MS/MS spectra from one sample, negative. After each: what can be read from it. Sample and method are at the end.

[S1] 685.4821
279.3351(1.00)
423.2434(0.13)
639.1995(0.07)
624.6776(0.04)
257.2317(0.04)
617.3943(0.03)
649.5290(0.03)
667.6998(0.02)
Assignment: Best ion formula, uncertain: C38H70O8P-. A better scan would help confirm this. Much of the strong signal is not assigned to this ion. Observed at 84.1 min. CE 35.

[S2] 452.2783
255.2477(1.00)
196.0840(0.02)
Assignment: Composition C21H43NO7P-; not identified further. A better scan would help confirm this. Observed at 84.1 min. CE 35.

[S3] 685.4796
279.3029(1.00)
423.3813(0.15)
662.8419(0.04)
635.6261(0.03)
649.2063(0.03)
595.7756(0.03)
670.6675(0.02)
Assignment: Best ion formula, uncertain: C38H70O8P-. A better scan would help confirm this. Much of the strong signal is not assigned to this ion. Observed at 84.0 min. CE 35.

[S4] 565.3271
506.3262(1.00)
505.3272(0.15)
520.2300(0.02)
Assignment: Candidate ion formulas, none certain: C33H45N2O6- (score 0.26, explains 52%); C26H50N2O9P- (score 0.20, explains 60%). Observed at 83.7 min. CE 35.

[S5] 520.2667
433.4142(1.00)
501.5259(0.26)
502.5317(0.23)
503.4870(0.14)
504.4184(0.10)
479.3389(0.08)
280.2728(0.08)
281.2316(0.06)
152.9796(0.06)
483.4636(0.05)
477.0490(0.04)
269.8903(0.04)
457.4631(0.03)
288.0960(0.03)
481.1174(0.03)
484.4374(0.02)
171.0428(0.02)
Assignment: Best ion formula, uncertain: C24H43NO9P-. A better scan would help confirm this. Much of the strong signal is not assigned to this ion. The spectrum may be mixed. Observed at 83.9 min. CE 35.

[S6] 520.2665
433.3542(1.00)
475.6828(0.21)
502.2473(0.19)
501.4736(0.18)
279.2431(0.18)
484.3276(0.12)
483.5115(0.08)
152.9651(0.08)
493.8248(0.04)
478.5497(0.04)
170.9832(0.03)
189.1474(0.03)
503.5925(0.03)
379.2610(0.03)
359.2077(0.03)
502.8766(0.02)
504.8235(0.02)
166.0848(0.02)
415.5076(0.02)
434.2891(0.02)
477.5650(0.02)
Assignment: Best ion formula, uncertain: C24H43NO9P-. A better scan would help confirm this. Much of the strong signal is not assigned to this ion. The spectrum may be mixed. Observed at 83.9 min. CE 35.

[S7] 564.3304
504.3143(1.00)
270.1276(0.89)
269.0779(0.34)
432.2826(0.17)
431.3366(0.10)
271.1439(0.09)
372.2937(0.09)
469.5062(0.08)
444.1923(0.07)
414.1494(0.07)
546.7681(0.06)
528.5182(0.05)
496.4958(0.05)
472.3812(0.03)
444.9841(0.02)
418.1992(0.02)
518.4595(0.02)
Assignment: Best ion formula, uncertain: C27H51NO9P-. The spectrum may be mixed. Observed at 83.3 min. CE 35.

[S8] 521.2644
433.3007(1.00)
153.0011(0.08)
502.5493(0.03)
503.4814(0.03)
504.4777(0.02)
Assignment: Candidate ion formulas, none certain: C31H38FN2O2S- (score 0.50, explains 64%). Observed at 83.6 min. CE 35.

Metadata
Listed for the study as a whole: Petroselinum crispum, blank sample
Instrument: LTQ-FT (Thermo Fisher Scientific)
Run details: organism: Petroselinum crispum; treatment: cultivation shelf grown, 15N labeled; cultivar: Paramount; tissue: root
Title: LC-MS analysis of parsley
Repository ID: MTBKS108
